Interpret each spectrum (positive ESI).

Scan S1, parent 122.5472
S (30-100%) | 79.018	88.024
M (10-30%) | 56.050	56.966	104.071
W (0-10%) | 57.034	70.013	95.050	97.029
Formula: undetermined. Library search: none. Retention time: 439 s.

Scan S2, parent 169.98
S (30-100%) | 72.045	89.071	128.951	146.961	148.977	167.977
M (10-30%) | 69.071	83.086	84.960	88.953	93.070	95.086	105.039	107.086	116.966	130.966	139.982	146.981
Formula: undetermined. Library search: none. Retention time: 439 s.

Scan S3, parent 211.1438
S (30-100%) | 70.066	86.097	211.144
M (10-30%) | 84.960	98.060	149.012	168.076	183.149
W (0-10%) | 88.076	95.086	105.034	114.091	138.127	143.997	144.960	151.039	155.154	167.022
Fragments with one fitting formula: 114.091 C6H12NO+, 98.060 C5H8NO+, 95.086 C7H11+, 88.076 C4H10NO+, 86.097 C5H12N+, 70.066 C4H8N+. Formula: undetermined. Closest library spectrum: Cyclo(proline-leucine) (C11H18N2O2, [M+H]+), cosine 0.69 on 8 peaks; too weak to name it. Retention time: 439 s.

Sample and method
Source: Nostoc punctiforme
Mass spectrometer: Q Exactive
Preparation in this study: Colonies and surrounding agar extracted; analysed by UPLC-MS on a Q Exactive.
Extract: colony and surrounding agar
Medium: BG110 agar (no nitrogen)
Strain: ATCC 29133 (PCC 73102)
Genotype: wild type
Project: Nostoc punctiforme ATCC 29133
MassIVE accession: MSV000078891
